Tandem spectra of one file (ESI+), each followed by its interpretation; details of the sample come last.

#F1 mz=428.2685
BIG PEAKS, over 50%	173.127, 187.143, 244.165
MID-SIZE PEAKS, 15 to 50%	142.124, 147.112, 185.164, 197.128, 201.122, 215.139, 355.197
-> Small ions: 147.112 C6H15N2O2+. Eluted at 202 s.

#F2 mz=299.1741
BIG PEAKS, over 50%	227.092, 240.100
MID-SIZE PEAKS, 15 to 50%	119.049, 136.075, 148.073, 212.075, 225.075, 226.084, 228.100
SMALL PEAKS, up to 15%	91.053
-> Losses from the precursor: C3H9N to 240.100. Formula candidates: C18H23N2O2+, score 0.34. Eluted at 185 s.

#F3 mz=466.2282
BIG PEAKS, over 50%	120.080 [C8H10N+], 130.049 [C5H8NO3+], 147.074, 191.117 [C11H15N2O+], 248.122 [C9H18N3O5+]
MID-SIZE PEAKS, 15 to 50%	110.073, 166.084 [C7H10N4O+•], 219.113 [C12H15N2O2+], 221.067 [C9H9N4O3+], 231.092
-> Best ion formula, uncertain: C21H32N5O7+. A better scan would help confirm this. Confidence 0.70. Eluted at 44 s.

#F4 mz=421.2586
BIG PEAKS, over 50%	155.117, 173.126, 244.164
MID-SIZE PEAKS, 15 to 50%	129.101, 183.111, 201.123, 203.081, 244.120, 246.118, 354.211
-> Unknown. Eluted at 180 s.

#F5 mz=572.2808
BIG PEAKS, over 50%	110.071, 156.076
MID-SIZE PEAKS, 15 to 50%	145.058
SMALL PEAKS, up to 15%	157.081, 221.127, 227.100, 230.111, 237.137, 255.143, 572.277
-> Small ions: 156.076 C6H10N3O2+, 110.071 C5H8N3+. Eluted at 167 s.

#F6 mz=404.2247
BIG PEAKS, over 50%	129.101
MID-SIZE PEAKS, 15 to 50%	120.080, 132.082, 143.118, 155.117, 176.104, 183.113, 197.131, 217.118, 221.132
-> Small ions: 143.118 C7H15N2O+, 120.080 C8H10N+. Eluted at 193 s.

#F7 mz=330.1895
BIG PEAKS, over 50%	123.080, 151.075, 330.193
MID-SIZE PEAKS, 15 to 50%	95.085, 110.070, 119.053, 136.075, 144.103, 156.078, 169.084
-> Small ions: 95.085 C7H11+. Eluted at 185 s.

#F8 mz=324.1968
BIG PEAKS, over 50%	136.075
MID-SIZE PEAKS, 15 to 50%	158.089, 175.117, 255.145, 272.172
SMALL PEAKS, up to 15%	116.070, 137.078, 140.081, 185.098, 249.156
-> Small ions: 116.070 C5H10NO2+. Eluted at 188 s.

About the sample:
Listed for the study as a whole: Homo sapiens, Rattus norvegicus
Mass spectrometer: maXis
Preparation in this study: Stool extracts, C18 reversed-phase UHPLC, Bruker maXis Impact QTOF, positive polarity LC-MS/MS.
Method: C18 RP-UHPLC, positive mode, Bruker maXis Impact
Material: stool
Study: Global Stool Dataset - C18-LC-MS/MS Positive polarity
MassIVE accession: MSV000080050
